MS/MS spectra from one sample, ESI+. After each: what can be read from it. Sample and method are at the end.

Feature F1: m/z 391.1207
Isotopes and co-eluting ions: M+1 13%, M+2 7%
196.064 (999) (C6H14NO4S+)
Call: Likely MES, O=S(=O)(O)CCN1CCOCC1 (C6H13NO4S, [2M+H]+). This ion alone may not settle the call. Estimated probability 0.87. RT 384 s. CE 30.

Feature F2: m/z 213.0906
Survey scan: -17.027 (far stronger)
213.090 (153) (C6H17N2O4S+ (precursor))
196.064 (999) (C6H14NO4S+ (NH3 lost))
178.161 (40)
141.000 (140)
127.039 (47)
70.065 (299) (C4H8N+)
Call: Ion formula probably C6H17N2O4S+. Estimated probability 0.84. RT 385 s. CE 30.
Candidates, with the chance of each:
  MES, O=S(=O)(O)CCN1CCOCC1 as [M+NH4]+ 30%
  NCCC(O)CNCCS(=O)(=O)O as [M+H]+ (in silico) 5%
  NCCCNCC(O)CS(=O)(=O)O as [M+H]+ (in silico) 4%
  NCCN(CCO)CCS(=O)(=O)O as [M+H]+ (in silico) 3%
  none of these 58%

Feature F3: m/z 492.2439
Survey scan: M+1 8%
227.128 (759) (C12H19O4+)
209.154 (757) (C13H21O2+)
209.119 (290)
191.143 (314) (C13H19O+)
191.107 (999) (C12H15O2+)
175.148 (304) (C13H19+)
163.112 (638) (C11H15O+)
145.050 (291) (C6H9O4+)
133.101 (331) (C10H13+)
127.039 (758) (C6H7O3+)
109.029 (340) (C6H5O2+)
105.018 (316) (C3H5O4+)
97.028 (289) (C5H5O2+)
85.028 (608) (C4H5O2+)
Call: Ion C22H38NO11+, likely [M+NH4]+ of C22H34O11; structure open. Estimated probability 0.89. RT 386 s. CE 30.

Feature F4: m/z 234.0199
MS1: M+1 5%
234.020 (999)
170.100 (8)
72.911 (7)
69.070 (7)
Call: Composition C6H13KNO4S+; not identified further. This ion alone may not settle the call. RT 386 s. CE 30.

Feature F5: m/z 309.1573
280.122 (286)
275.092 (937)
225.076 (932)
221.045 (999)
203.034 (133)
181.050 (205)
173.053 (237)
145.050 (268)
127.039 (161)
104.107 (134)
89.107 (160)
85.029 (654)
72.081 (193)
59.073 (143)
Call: Reads as multiply charged ion. This ion alone may not settle the call. Estimated probability 0.90. RT 386 s. CE 30.

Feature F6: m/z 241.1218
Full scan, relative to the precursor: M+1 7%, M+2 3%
196.064 (999) (C6H14NO4S+ (C2H7N lost))
Call: Composition C8H21N2O4S+; not identified further. A better scan would help confirm this. Estimated probability 0.92. RT 387 s. CE 30.

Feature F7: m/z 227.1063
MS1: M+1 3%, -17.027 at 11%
196.064 (999) (C6H14NO4S+ (CH5N lost))
Call: Tentatively 3[N-Morpholino]propane sulfonic acid, O=S(=O)(O)CCCN1CCOCC1 (C7H15NO4S, [M+NH4]+). This ion alone may not settle the call. Estimated probability 0.55. RT 387 s. CE 30.

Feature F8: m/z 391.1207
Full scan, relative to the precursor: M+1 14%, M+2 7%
196.064 (999) (C6H14NO4S+)
Call: Likely MES, O=S(=O)(O)CCN1CCOCC1 (C6H13NO4S, [2M+H]+). This ion alone may not settle the call. Estimated probability 0.87. RT 388 s. CE 30.

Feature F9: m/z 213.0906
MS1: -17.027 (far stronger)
196.064 (771) (C6H14NO4S+ (NH3 lost))
167.101 (235)
158.027 (52)
154.086 (45)
141.000 (126)
112.087 (212)
70.065 (999) (C4H8N+)
Call: Ion formula probably C6H17N2O4S+. A better scan would help confirm this. Estimated probability 0.83. RT 388 s. CE 30.
Candidates, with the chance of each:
  MES, O=S(=O)(O)CCN1CCOCC1 as [M+NH4]+ 26%
  NCCC(O)CNCCS(=O)(=O)O as [M+H]+ (in silico) 3%
  NCCCNCC(O)CS(=O)(=O)O as [M+H]+ (in silico) 3%
  none of these 68%

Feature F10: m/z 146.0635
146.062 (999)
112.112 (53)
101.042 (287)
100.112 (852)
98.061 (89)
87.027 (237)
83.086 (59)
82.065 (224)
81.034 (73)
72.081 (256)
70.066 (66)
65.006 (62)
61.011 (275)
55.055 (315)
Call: Neutral losses: CH3NO to 101.042. Small ions: 98.061 C5H8NO+, 83.086 C6H11+, 82.065 C5H8N+, 72.081 C4H10N+, 70.066 C4H8N+, 55.055 C4H7+. The spectrum may be mixed. RT 389 s. CE 30.

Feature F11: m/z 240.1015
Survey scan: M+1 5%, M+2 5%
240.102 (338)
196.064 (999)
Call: Candidate ion formulas, none certain: C7H18N3O4S+ (65% of fragment height). If right, neutral C7H17N3O4S, [M+H]+. RT 390 s. CE 30.

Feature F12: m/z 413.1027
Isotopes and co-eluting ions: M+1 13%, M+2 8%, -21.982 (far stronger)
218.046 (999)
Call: [2M+Na]+ of C6H13NO4S; a weak lead is MES, O=S(=O)(O)CCN1CCOCC1 or something close to it. This ion alone may not settle the call. Estimated probability 0.64. RT 390 s. CE 30.

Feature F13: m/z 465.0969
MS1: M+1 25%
465.096 (228) (C20H21N2O9S+ (precursor))
421.106 (72) (C19H21N2O7S+ (CO2 lost))
217.043 (999) (C11H9N2OS+)
Call: [M+H]+ of C20H20N2O9S; a weak lead is Hydroxycamalexin-#1 O-Malonylhexoside, O=C(O)CC(=O)OCC1OC(Oc2ccc3[nH]cc(-c4nccs4)c3c2)C(O)C(O)C1O or something close to it. Estimated probability 0.66. RT 391 s. CE 30.
Candidates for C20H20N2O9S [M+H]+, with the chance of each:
  Hydroxycamalexin-#1 O-Malonylhexoside, O=C(O)CC(=O)OCC1OC(Oc2ccc3[nH]cc(-c4nccs4)c3c2)C(O)C(O)C1O 66%
  O=C(O)CC(=O)OCC1OC(Oc2cccc3[nH]cc(-c4nccs4)c23)C(O)C(O)C1O (in silico) 3%
  none of these 31%

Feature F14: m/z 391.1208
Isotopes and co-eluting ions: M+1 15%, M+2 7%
196.064 (999) (C6H14NO4S+)
Call: Likely MES, O=S(=O)(O)CCN1CCOCC1 (C6H13NO4S, [2M+H]+). This ion alone may not settle the call. Estimated probability 0.88. RT 391 s. CE 30.

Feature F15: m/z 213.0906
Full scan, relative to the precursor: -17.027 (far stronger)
196.064 (650) (C6H14NO4S+ (NH3 lost))
167.102 (98)
154.086 (81)
141.000 (42)
112.087 (184)
70.065 (999) (C4H8N+)
Call: Ion formula probably C6H17N2O4S+. A better scan would help confirm this. Estimated probability 0.83. RT 392 s. CE 30.
Candidates, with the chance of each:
  MES, O=S(=O)(O)CCN1CCOCC1 as [M+NH4]+ 26%
  NCCC(O)CNCCS(=O)(=O)O as [M+H]+ (in silico) 3%
  NCCCNCC(O)CS(=O)(=O)O as [M+H]+ (in silico) 3%
  none of these 68%

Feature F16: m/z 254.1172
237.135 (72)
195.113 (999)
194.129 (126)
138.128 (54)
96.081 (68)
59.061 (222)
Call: Ion formula probably C8H20N3O4S+. A better scan would help confirm this. The spectrum may be mixed. RT 392 s. CE 30.

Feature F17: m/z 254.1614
254.161 (716) (C11H20N5O2+ (precursor))
195.113 (486) (C10H15N2O2+ (CH5N3 lost))
186.111 (129)
184.116 (151)
172.095 (80)
170.100 (88)
138.128 (729) (C9H16N+)
136.112 (245) (C9H14N+)
134.097 (230) (C9H12N+)
110.097 (217) (C7H12N+)
96.081 (999) (C6H10N+)
83.073 (154)
69.070 (83) (C5H9+)
59.061 (75) (C2H7N2+)
Call: [M+H]+ of C11H19N5O2; a weak lead is Verpacamide A, NC(N)=NCCCC1NC(=O)C2CCCN2C1=O or something close to it. Class: Carboxylic acids and derivatives. A better scan would help confirm this. Estimated probability 0.55. The spectrum may be mixed. RT 393 s. CE 30.
Candidates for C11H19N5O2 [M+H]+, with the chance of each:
  Verpacamide A, NC(N)=NCCCC1NC(=O)C2CCCN2C1=O 55%
  none of these 45%

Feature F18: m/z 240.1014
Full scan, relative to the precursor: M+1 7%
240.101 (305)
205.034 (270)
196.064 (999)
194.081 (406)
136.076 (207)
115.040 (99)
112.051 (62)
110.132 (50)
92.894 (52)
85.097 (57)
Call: Small ions: 136.076 C8H10NO+. RT 393 s. CE 30.

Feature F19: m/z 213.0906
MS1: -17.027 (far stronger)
196.064 (107) (C6H14NO4S+ (NH3 lost))
154.086 (72)
112.087 (140)
70.065 (999) (C4H8N+)
Call: Ion formula probably C6H17N2O4S+. A better scan would help confirm this. Estimated probability 0.83. RT 395 s. CE 30.
Candidates, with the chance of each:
  MES, O=S(=O)(O)CCN1CCOCC1 as [M+NH4]+ 26%
  NCCC(O)CNCCS(=O)(=O)O as [M+H]+ (in silico) 3%
  NCCCNCC(O)CS(=O)(=O)O as [M+H]+ (in silico) 3%
  none of these 68%

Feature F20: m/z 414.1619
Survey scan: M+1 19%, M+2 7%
252.109 (638) (C10H22NO2S2+)
202.126 (62) (C10H20NOS+)
185.124 (203)
184.116 (639) (C10H18NS+)
170.100 (189) (C9H16NS+)
138.128 (999) (C9H16N+)
136.112 (340) (C9H14N+)
134.096 (240) (C9H12N+)
110.097 (174) (C7H12N+)
96.978 (59) (CH5OS2+)
96.081 (762) (C6H10N+)
85.028 (65) (C4H5O2+)
83.073 (136)
61.011 (131) (C2H5S+)
Call: Ion C16H32NO7S2+, likely [M+H]+ of C16H31NO7S2; structure open. Class: Organooxygen compounds. Estimated probability 0.76. RT 396 s. CE 30.
Candidates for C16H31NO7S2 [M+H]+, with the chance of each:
  CS(=O)CCCCCCCCC(=NO)SC1OC(CO)C(O)C(O)C1O 15%
  none of these 85%

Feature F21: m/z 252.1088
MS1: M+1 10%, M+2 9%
252.108 (78) (C10H22NO2S2+ (precursor))
212.948 (73)
185.123 (66)
184.116 (262) (C10H18NS+ (H4O2S lost))
170.100 (166) (C9H16NS+ (CH6O2S lost))
138.128 (710) (C9H16N+)
136.112 (258) (C9H14N+)
134.096 (225) (C9H12N+)
110.097 (215) (C7H12N+)
96.081 (999) (C6H10N+)
83.073 (155)
82.065 (50) (C5H8N+)
69.070 (75) (C5H9+)
61.011 (144) (C2H5S+)
Call: Ion formula probably C10H22NO2S2+. This ion alone may not settle the call. Estimated probability 0.86. RT 396 s. CE 30.

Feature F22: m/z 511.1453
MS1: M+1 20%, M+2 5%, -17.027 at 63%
414.161 (149)
304.217 (49)
252.109 (999)
213.079 (397)
185.124 (156)
184.115 (337) (C10H18NS+)
138.128 (350) (C9H16N+)
138.118 (44)
136.113 (79) (C9H14N+)
110.097 (47) (C7H12N+)
96.081 (180) (C6H10N+)
Call: Tentatively (Methylsulfinyl)octyl glucosinolate, C[S+]([O-])CCCCCCCCC(=NOS(=O)(=O)O)SC1OC(CO)C(O)C(O)C1O (C16H31NO10S3, [M+NH4]+). Class: Organooxygen compounds. Estimated probability 0.63. RT 396 s. CE 30.
Candidates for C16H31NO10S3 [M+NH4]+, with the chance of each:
  (Methylsulfinyl)octyl glucosinolate, C[S+]([O-])CCCCCCCCC(=NOS(=O)(=O)O)SC1OC(CO)C(O)C(O)C1O 63%
  none of these 37%

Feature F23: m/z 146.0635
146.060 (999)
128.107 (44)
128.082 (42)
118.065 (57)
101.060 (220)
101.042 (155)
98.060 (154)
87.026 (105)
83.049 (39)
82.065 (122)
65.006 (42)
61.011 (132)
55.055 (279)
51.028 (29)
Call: Neutral losses: CH3NO to 101.042, CH4S to 98.060. Small ions: 98.060 C5H8NO+, 83.049 C5H7O+, 82.065 C5H8N+, 55.055 C4H7+. RT 397 s. CE 30.

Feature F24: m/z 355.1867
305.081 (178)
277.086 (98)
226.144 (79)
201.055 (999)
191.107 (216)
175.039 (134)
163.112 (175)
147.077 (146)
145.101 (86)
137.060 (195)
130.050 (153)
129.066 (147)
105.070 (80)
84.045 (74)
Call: Composition C17H27N2O6+; not identified further. A better scan would help confirm this. The spectrum may be mixed. RT 397 s. CE 30.

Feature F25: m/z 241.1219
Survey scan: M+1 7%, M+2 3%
196.064 (999) (C6H14NO4S+ (C2H7N lost))
Call: Composition C8H21N2O4S+; not identified further. A better scan would help confirm this. Estimated probability 0.92. RT 399 s. CE 30.

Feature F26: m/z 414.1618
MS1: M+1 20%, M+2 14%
252.109 (753) (C10H22NO2S2+)
202.127 (102) (C10H20NOS+)
185.123 (260)
184.116 (732) (C10H18NS+)
170.100 (210) (C9H16NS+)
138.128 (999) (C9H16N+)
136.112 (367) (C9H14N+)
134.096 (275) (C9H12N+)
110.097 (198) (C7H12N+)
96.978 (71) (CH5OS2+)
96.081 (824) (C6H10N+)
85.028 (79) (C4H5O2+)
83.073 (149)
61.011 (148) (C2H5S+)
Call: Ion C16H32NO7S2+, likely [M+H]+ of C16H31NO7S2; structure open. Class: Organooxygen compounds. Estimated probability 0.76. RT 399 s. CE 30.
Candidates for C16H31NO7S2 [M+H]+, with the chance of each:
  CS(=O)CCCCCCCCC(=NO)SC1OC(CO)C(O)C(O)C1O 15%
  none of these 85%

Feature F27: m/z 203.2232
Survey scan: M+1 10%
203.223 (258) (C10H27N4+ (precursor))
139.131 (80)
129.139 (999) (C7H17N2+ (C3H10N2 lost))
112.112 (631)
84.081 (49) (C5H10N+)
72.081 (66) (C4H10N+)
58.065 (46) (C3H8N+)
Call: Ion C10H27N4+, likely [M+H]+ of C10H26N4; structure open. Class: Organonitrogen compounds. Estimated probability 0.98. RT 401 s. CE 30.
Candidates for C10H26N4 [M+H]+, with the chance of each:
  Spermine, NCCCNCCCCNCCCN 30%
  none of these 70%

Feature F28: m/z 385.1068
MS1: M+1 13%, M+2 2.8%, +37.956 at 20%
223.054 (999) (C10H11N2O2S+)
206.051 (64)
190.032 (149) (C10H8NOS+)
172.063 (130) (C10H8N2O+•)
171.056 (100) (C10H7N2O+)
146.060 (864) (C9H8NO+)
133.052 (67)
85.029 (90) (C4H5O2+)
Call: [M+H]+ of C16H20N2O7S; a weak lead is OCC1OC(SC(Cc2c[nH]c3cccc(O)c23)=NO)C(O)C(O)C1O or something close to it. Class: Organooxygen compounds. Estimated probability 0.52. RT 403 s. CE 30.
Candidates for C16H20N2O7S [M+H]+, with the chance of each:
  OCC1OC(SC(Cc2c[nH]c3cccc(O)c23)=NO)C(O)C(O)C1O 41%
  OCC1OC(SC(Cc2c[nH]c3ccc(O)cc23)=NO)C(O)C(O)C1O (in silico) 6%
  none of these 53%

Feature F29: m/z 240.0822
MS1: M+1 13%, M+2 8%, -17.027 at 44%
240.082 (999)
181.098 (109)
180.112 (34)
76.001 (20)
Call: Composition C10H19KNOS+; not identified further. This ion alone may not settle the call. RT 404 s. CE 30.

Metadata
Organism or sample type: Arabidopsis thaliana
Mass spectrometer: Thermo Q Exactive HF hybrid Orbitrap
Method: HILIC amide, positive mode
Material: plant tissue
Project: Arabidopsis Nit1 knockout metabolomics
